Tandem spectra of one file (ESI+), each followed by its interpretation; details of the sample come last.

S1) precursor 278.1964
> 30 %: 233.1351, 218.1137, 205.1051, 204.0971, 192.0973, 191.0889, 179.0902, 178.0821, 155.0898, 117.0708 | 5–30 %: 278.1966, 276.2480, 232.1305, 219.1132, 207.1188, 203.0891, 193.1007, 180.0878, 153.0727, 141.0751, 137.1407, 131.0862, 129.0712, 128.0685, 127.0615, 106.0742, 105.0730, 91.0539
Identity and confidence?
By mass alone: 131.0862 C10H11+, 117.0708 C9H9+. No formula scored well. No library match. It comes off at 13.5 min.

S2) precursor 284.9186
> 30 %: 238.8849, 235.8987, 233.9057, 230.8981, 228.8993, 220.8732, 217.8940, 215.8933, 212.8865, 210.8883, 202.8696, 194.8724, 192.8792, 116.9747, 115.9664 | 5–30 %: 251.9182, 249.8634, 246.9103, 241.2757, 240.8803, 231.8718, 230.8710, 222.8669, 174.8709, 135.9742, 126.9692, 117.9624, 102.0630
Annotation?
Reads as inorganic or metal-containing ion. A better scan would help confirm this. It comes off at 13.3 min.

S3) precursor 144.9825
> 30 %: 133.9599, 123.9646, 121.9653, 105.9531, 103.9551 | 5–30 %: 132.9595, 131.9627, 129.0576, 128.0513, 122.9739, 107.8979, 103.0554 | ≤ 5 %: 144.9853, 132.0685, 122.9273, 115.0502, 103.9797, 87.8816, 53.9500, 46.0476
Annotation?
Reads as inorganic or metal-containing ion. It comes off at 14.0 min.

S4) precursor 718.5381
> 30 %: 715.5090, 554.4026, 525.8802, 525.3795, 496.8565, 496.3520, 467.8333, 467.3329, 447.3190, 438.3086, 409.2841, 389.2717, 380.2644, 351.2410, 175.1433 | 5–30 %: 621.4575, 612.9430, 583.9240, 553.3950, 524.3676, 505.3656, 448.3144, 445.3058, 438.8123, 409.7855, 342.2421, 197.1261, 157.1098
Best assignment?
Tentative composition C39H77NO8P+. It comes off at 11.5 min.

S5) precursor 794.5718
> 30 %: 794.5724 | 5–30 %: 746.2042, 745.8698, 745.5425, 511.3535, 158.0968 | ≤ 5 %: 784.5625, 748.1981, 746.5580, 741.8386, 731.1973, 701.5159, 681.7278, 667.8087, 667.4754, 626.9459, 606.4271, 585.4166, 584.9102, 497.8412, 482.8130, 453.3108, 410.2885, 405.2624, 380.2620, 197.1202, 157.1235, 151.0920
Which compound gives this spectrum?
By mass alone: 158.0968 C11H12N+, 157.1235 C9H17O2+. No formula scored well. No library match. It comes off at 10.8 min.

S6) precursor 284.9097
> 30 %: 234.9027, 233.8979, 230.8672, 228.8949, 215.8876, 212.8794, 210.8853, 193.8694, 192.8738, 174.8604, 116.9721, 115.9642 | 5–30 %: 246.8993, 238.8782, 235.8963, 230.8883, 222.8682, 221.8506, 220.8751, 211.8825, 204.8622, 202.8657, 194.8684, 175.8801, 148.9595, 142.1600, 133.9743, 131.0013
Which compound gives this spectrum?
Reads as inorganic or metal-containing ion. It comes off at 13.9 min.

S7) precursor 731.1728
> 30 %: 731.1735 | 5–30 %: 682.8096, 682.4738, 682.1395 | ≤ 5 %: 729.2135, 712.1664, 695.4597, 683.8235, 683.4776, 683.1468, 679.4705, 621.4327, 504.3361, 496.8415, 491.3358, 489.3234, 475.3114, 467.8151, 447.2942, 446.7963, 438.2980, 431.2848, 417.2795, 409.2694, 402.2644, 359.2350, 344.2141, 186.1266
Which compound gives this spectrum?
Tentative composition C32H36NaO18+. A better scan would help confirm this. It comes off at 10.7 min.

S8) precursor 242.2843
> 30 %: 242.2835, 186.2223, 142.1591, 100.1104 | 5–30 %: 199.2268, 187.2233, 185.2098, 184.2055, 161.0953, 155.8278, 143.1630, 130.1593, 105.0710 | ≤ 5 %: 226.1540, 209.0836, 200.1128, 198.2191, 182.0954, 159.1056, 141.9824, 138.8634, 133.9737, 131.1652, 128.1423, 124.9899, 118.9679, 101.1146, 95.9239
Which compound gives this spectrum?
The ion is C16H36N+. A better scan would help confirm this. It comes off at 14.0 min.
Peak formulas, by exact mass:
  128.1423: C8H18N+
  130.1593: C8H20N+
  142.1591: C9H20N+
  184.2055: C12H26N+ (C4H10 lost)
  186.2223: C12H28N+ (C4H8 lost)
  242.2835: C16H36N+ precursor

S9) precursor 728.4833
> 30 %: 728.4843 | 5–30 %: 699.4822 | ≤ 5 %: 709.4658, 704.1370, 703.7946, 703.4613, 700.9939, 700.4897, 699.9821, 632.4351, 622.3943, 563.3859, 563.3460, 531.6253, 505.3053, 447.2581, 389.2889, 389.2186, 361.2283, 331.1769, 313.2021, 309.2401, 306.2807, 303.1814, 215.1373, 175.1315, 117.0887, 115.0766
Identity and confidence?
Losses from the precursor: CO to 700.4897. By mass alone: 115.0766 C6H11O2+. No formula scored well. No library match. It comes off at 8.8 min.

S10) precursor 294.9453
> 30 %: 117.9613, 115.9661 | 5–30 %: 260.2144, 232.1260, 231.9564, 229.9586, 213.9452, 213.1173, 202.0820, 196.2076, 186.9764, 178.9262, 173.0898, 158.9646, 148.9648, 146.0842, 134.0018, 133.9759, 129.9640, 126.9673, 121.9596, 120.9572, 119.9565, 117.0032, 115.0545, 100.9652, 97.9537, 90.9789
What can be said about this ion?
No formula scored well. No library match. It comes off at 13.2 min.

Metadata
Organism or sample type: Mus musculus
MS platform: maXis
Treatment stage: Treatment
Treatment: 2FL in drinking water
Time: day of treatment: d3
Method: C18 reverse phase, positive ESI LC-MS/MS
Material: feces
Repository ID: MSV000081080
